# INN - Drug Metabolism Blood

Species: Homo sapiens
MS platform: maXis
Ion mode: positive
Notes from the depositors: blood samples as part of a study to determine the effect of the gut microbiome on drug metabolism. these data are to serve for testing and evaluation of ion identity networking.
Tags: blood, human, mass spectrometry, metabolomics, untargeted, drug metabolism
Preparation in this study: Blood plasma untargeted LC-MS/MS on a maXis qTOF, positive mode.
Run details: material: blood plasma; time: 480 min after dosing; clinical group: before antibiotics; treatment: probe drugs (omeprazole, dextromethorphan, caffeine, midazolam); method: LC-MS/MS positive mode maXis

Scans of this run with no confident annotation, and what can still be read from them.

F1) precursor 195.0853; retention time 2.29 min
High [33-100%]: 195.0876 | Mid [8-33%]: 138.0641 [C4H9N3NaO+] | Low [0-8%]: 140.0679 170.0482 170.9785
Call: Tentative composition C6H12N4NaO2+.

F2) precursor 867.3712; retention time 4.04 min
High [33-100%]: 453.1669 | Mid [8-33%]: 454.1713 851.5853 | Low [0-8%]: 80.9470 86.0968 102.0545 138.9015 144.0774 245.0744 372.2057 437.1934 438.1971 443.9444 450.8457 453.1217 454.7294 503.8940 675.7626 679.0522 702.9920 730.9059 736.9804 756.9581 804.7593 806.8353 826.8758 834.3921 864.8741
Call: Fragments with one fitting formula: 102.0545 C4H8NO2+, 86.0968 C5H12N+. No confident formula. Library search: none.

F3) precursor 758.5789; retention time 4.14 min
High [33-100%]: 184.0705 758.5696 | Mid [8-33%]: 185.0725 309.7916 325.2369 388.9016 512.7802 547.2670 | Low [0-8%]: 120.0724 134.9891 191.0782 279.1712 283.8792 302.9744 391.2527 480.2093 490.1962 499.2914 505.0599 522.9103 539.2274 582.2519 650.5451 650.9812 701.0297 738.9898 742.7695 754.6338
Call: Tentative composition C42H81NO8P+. This scan alone may not settle the call.

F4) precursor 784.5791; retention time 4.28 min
High [33-100%]: 184.0722 [C5H15NO4P+] 784.5839 [C44H83NO8P+ (precursor)] | Mid [8-33%]: 125.0013 [C2H6O4P+] 175.0684 185.0720 288.9875 316.8185 371.1524 389.1476 532.7879 561.3077 620.6554 624.7714 714.7561 782.5682 | Low [0-8%]: 104.1056 [C5H14NO+] 245.0771 [C7H18O7P+] 271.0664 327.1721 339.8573 380.1882 437.1959 462.6747 490.6902 641.6978 662.2588 740.9553 780.5492
Call: Tentative composition C44H83NO8P+.

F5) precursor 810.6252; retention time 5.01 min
High [33-100%]: 184.0714 | Mid [8-33%]: 806.5741 807.5701 808.5865 | Low [0-8%]: 125.0020 164.9874 190.9233 259.0023 268.9048 337.2190 381.9698 458.2289 467.0957 478.3178 481.0706 542.2753 550.5361 551.3931 601.5027 602.5226 623.4996 [C34H72O7P+] 624.5018 687.1484 747.4833 748.5130 755.4656 777.4941 807.6361
Call: Tentative composition C45H90NNaO7P+. Another ion of the same compound would help confirm this.

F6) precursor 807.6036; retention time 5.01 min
High [33-100%]: 184.0718 [C5H15NO4P+] | Mid [8-33%]: 146.9819 623.5030 747.4900 | Low [0-8%]: 104.1066 [C5H14NO+] 371.1802 407.2806 438.2434 478.3114 489.2394 509.2961 547.3031 599.2491 601.5255 618.0297 621.4919 624.0444 624.4943 627.9163 675.5451 676.1274 677.2512 701.0741 714.3557 748.5034 803.0579 804.5444 805.5615
Call: Tentative composition C46H84N2O7P+.

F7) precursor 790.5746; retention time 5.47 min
High [33-100%]: 184.0720 790.5738 [C44H82NNaO7P+ (precursor)] | Mid [8-33%]: 185.0742 731.4962 [C41H73NaO7P+] 732.4978 786.5895 | Low [0-8%]: 125.0002 146.9803 184.0445 186.0743 508.3764 585.5178 586.5174 607.5003 608.5012 609.5209 611.5037 733.5079 [C41H75NaO7P+] 735.4937 787.5916 788.5556
Call: Tentative composition C44H82NNaO7P+. Likely class: Glycerophospholipids.

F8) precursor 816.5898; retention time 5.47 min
High [33-100%]: 184.0716 [C5H15NO4P+] 816.5894 [C48H83NO7P+ (precursor)] | Mid [8-33%]: 185.0758 633.5189 757.5120 [C45H74O7P+] 758.5181 [C44H73NO7P+] 812.6151 814.5735 | Low [0-8%]: 86.0962 [C5H12N+] 146.9827 [C4H4O4P+] 461.7142 469.3220 483.2141 493.3210 611.5392 [C41H71O3+] 631.1614 635.5271 637.4465 682.7188 755.4946 759.5333 [C45H76O7P+] 812.5264 813.0467 813.5415 813.5893 813.6737 814.6342 814.6864
Call: Tentative composition C48H83NO7P+. Another ion of the same compound would help confirm this.

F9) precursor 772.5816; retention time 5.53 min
High [33-100%]: 184.0714 [C5H15NO4P+] | Mid [8-33%]: 768.5958 769.5917 770.5902 772.5883 [C43H83NO8P+ (precursor)] | Low [0-8%]: 185.0753 186.0784
Call: Tentative composition C43H83NO8P+. This scan alone may not settle the call.

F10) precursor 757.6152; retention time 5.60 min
High [33-100%]: 184.0716 [C5H15NO4P+] | Low [0-8%]: 185.0732
Call: Ion C43H86N2O6P+, likely [M+H]+ of C43H85N2O6P; structure open. This scan alone may not settle the call.

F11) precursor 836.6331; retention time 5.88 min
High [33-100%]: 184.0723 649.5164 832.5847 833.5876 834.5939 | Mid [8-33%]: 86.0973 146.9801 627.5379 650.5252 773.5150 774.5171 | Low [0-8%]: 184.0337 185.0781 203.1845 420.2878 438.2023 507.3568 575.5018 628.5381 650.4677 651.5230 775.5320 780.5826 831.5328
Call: Tentative composition C47H92KNO6P+. Another ion of the same compound would help confirm this. Some main peaks are unassigned, so the spectrum may be mixed.

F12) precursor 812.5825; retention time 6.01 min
High [33-100%]: 184.0719 [C5H15NO4P+] 810.6019 | Low [0-8%]: 185.0752
Call: Ion C45H83NO9P+, likely [M+H]+ of C45H82NO9P; structure open. Likely class: Glycerophospholipids.

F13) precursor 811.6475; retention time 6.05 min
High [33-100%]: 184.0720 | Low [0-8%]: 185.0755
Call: Tentative composition C47H89NO7P+. The selected precursor is its M+1 isotope peak.

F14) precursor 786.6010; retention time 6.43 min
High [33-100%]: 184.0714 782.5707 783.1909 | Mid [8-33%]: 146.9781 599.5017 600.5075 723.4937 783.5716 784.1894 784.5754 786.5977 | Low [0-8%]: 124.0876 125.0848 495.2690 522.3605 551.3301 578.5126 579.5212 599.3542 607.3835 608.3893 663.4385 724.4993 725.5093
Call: Tentative composition C44H85NO8P+. This scan alone may not settle the call.

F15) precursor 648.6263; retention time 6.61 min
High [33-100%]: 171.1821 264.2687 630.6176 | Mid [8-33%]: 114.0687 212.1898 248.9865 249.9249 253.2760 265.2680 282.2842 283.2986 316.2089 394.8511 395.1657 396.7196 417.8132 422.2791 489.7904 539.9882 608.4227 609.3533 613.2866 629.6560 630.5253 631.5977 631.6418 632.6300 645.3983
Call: A weak lead: Cer 42:1;O3, C42H83NO4, [M+H-H2O]+. Some main peaks are unassigned, so the spectrum may be mixed.

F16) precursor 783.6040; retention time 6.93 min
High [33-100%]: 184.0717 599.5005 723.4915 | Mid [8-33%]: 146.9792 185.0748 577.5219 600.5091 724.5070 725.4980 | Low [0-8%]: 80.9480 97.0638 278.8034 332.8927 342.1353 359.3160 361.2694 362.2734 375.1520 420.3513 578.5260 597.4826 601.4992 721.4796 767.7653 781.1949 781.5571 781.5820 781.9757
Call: A weak lead: PC O-36:5, C44H80NO7P, [M+NH4]+.
